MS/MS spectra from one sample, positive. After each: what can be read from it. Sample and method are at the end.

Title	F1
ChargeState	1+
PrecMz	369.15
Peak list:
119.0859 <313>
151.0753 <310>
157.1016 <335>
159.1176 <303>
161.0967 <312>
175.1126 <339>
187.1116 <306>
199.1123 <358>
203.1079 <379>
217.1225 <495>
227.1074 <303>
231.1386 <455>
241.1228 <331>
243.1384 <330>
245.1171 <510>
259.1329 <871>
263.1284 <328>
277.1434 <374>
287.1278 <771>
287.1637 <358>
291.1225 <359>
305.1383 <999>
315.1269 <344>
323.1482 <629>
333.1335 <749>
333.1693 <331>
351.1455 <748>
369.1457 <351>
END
Small ions: 119.0859 C9H11+. RT 330 s.

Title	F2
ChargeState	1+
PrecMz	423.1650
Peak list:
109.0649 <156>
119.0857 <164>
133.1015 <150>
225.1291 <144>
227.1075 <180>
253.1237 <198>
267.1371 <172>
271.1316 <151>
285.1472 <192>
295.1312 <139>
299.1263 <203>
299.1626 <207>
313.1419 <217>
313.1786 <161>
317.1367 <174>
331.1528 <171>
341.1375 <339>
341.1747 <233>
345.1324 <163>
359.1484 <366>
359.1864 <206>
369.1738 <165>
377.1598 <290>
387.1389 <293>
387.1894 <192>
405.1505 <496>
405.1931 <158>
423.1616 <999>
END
Small ions: 133.1015 C10H13+, 119.0857 C9H11+, 109.0649 C7H9O+. RT 331 s.

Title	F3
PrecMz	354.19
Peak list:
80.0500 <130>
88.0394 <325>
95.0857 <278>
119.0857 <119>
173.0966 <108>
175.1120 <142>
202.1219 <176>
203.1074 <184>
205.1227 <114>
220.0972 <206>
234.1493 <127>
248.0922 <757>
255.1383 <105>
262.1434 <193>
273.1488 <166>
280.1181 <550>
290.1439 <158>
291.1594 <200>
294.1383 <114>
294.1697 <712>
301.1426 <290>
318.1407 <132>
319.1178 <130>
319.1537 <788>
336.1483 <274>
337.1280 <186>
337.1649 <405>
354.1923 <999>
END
Small ions: 119.0857 C9H11+, 95.0857 C7H11+, 88.0394 C3H6NO2+, 80.0500 C5H6N+. RT 341 s.

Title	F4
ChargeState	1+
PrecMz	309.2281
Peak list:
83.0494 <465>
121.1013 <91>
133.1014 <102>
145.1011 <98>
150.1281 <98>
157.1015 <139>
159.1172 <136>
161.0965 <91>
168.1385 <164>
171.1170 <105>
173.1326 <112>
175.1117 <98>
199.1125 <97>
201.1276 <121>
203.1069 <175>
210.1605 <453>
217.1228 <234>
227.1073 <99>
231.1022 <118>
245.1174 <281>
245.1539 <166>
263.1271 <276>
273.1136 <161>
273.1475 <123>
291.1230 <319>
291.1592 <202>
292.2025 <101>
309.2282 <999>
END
Small ions: 168.1385 C10H18NO+, 150.1281 C10H16N+, 83.0494 C5H7O+. RT 342 s.

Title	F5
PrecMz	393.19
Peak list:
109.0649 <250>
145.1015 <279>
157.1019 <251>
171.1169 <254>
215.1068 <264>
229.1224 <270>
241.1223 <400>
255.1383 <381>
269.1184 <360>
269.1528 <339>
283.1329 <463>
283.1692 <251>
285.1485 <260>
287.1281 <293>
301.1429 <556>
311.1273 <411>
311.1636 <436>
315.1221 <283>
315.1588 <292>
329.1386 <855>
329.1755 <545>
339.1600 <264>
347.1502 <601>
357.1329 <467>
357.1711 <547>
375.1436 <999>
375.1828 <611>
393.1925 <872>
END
Small ions: 171.1169 C13H15+, 109.0649 C7H9O+. RT 343 s.

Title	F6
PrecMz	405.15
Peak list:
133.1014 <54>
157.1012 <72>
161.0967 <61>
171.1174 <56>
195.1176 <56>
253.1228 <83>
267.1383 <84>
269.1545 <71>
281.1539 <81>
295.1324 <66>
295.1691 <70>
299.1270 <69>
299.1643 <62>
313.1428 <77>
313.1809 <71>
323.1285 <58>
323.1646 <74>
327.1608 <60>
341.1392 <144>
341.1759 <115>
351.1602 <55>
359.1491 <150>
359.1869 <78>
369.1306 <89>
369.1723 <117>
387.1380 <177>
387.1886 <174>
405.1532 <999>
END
Likely metal adduct ion. (p = 0.74). RT 344 s.

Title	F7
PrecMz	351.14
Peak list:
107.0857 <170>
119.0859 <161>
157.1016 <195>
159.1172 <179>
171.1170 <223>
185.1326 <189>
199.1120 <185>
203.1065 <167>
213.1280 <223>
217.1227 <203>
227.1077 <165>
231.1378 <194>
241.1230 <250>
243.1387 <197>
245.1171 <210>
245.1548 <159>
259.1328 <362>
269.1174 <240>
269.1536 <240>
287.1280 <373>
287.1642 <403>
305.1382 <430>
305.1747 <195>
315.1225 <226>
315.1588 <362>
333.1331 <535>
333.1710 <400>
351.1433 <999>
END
Small ions: 171.1170 C13H15+, 159.1172 C12H15+, 119.0859 C9H11+, 107.0857 C8H11+. RT 344 s.

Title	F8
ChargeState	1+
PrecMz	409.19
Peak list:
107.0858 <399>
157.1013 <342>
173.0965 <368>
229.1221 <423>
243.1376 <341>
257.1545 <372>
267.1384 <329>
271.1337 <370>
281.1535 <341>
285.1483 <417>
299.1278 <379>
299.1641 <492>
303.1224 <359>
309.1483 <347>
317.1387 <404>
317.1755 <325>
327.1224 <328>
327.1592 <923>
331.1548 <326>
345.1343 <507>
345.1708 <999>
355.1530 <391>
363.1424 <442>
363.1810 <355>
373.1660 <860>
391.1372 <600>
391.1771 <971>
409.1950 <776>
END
Probably not a sample metabolite as such: calcium adduct ion, CaC17H36NO5Cl+. (p = 0.65). RT 346 s.

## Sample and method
Source given for the study: environmental samples
MS platform: Q Exactive
Method: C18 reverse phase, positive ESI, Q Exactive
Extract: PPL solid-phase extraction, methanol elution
Material: seawater dissolved organic matter
Data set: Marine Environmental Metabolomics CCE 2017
